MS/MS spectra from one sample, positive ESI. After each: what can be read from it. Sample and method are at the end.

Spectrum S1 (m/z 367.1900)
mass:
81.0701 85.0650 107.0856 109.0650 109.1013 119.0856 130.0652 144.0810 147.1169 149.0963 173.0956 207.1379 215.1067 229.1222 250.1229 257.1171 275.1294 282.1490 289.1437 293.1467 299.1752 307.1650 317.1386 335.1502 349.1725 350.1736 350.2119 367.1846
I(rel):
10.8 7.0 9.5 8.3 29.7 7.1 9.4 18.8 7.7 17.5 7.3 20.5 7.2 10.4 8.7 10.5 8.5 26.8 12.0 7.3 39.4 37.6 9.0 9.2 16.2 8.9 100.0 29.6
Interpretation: Mass differences fit C6H6 to 289.1437. Low-mass fragments fit 149.0963 C10H13O+, 147.1169 C11H15+, 144.0810 C10H10N+, 130.0652 C9H8N+, 119.0856 C9H11+, 109.1013 C8H13+, 109.0650 C7H9O+, 107.0856 C8H11+, 85.0650 C5H9O+, 81.0701 C6H9+. Retention time: 452 s.

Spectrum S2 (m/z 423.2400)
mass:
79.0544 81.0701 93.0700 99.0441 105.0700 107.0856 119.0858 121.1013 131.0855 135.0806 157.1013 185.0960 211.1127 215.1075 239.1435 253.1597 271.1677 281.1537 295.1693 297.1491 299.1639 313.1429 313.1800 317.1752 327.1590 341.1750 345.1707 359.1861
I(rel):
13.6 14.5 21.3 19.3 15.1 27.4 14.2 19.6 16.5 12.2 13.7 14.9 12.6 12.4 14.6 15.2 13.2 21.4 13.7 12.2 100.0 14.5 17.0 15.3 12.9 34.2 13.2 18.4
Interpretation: Formula candidates: C24H31N4O3+ 0.58. If right, neutral C24H30N4O3, [M+H]+. Under C24H31N4O3+: assigned ions: 359.1861 C22H23N4O+, 345.1707 C21H21N4O+, 317.1752 C20H21N4+, 313.1800 C20H25O3+, 299.1639 C19H23O3+, 297.1491 C19H21O3+, 295.1693 C20H23O2+, 281.1537 C19H21O2+, 253.1597 C18H21O+, 239.1435 C17H19O+, 215.1075 C14H15O2+, 211.1127 C15H15O+, 185.0960 C13H13O+, 157.1013 C12H13+, 135.0806 C9H11O+, 131.0855 C10H11+, 121.1013 C9H13+, 119.0858 C9H11+, 107.0856 C8H11+, 105.0700 C8H9+, 99.0441 C5H7O2+, 93.0700 C7H9+, 81.0701 C6H9+, 79.0544 C6H7+. Retention time: 455 s.

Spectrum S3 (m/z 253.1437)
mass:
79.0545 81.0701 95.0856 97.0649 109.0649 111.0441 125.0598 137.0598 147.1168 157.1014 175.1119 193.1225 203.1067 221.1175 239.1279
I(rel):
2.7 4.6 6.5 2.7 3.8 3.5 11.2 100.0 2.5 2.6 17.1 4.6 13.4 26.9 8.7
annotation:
- [C6H9+] [C7H11+] - - - [C7H9O2+] [C8H9O2+] - - [C12H15O+ (C2H6O3 lost)] [C12H17O2+ (C2H4O2 lost)] [C13H15O2+ (CH6O2 lost)] [C13H17O3+ (CH4O lost)] [C13H19O4+ (CH2 lost)]
Interpretation: Likely formula C14H20O4 ([M+H]+, ion C14H21O4+). Retention time: 453 s.

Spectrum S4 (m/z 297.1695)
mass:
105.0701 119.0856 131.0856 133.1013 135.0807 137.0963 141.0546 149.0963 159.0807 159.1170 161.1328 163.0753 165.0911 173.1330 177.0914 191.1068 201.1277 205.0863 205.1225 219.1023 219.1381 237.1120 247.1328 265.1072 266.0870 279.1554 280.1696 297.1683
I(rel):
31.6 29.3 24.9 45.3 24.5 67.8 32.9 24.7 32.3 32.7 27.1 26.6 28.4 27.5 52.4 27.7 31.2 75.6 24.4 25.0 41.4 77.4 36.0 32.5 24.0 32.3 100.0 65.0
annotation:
[C8H9+] [C9H11+] [C10H11+] [C10H13+] [C9H11O+] [C9H13O+] [C7H9O3+] [C10H13O+] [C11H11O+] [C12H15+] [C12H17+] [C10H11O2+] [C10H13O2+] [C13H17+] [C11H13O2+] [C12H15O2+] [C14H17O+ (C2H8O4 lost)] - [C13H17O2+ (C3H8O3 lost)] [C13H15O3+ (C3H10O2 lost)] [C14H19O2+ (C2H6O3 lost)] [C13H17O4+ (C3H8O lost)] [C15H19O3+ (CH6O2 lost)] - - - - [C16H25O5+ precursor]
Interpretation: Composition C16H25O5+; not identified further. Retention time: 452 s.

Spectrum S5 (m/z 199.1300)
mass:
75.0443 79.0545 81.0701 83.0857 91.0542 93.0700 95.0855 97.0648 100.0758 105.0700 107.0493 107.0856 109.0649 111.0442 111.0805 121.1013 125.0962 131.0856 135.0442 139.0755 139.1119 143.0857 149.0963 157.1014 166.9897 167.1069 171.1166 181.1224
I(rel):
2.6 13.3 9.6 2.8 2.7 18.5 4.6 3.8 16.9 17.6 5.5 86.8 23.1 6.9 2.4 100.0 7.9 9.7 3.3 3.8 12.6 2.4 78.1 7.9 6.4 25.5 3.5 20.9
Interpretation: Low-mass fragments fit 125.0962 C8H13O+. Retention time: 455 s.

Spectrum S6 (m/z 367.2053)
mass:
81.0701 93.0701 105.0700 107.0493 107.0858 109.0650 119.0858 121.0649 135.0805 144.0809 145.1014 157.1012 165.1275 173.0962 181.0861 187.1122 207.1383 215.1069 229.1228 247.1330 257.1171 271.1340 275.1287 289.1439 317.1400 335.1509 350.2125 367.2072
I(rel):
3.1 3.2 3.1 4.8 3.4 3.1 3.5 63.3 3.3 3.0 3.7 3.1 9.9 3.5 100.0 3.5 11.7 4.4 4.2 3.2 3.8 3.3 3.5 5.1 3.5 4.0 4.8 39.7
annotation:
- - - [C7H7O+] - - - [C8H9O+] - - - - [C11H17O+] - [C10H13O3+] - [C13H19O2+] [C14H15O2+] [C15H17O2+] - - - - - - - - [C19H31N2O3S+ precursor]
Interpretation: Likely formula C19H30N2O3S ([M+H]+, ion C19H31N2O3S+). A better scan would help confirm this. Retention time: 457 s.
Ranked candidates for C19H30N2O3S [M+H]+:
  O=C(CSCCO)NCCCOc1cccc(CN2CCCCC2)c1 (0.13)
  COc1ccc(CN(C(=S)NC(C)C)C2CCCC2)c(OC)c1OC (0.05)
  none of these (0.82)

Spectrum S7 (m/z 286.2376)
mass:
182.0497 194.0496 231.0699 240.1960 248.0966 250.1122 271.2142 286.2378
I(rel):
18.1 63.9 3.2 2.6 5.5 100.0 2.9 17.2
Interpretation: Tentative composition C16H32NO3+. A better scan would help confirm this. Some main peaks are unassigned, so the spectrum may be mixed. Retention time: 456 s.

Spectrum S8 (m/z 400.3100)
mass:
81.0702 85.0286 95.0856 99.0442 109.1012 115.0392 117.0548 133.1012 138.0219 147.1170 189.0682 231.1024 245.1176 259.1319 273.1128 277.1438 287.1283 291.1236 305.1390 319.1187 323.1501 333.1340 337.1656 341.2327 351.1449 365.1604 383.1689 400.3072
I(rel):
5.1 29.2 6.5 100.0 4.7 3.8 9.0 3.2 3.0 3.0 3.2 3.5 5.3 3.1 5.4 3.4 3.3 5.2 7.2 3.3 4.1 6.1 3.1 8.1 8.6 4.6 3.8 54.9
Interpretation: Low-mass fragments fit 117.0548 C5H9O3+, 99.0442 C5H7O2+, 95.0856 C7H11+, 85.0286 C4H5O2+, 81.0702 C6H9+. Retention time: 453 s.

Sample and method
Source given for the study: environmental samples
Acquired on: Q Exactive
Extract: solid-phase extraction (PPL)
Setting: coral reef, Moorea
Material: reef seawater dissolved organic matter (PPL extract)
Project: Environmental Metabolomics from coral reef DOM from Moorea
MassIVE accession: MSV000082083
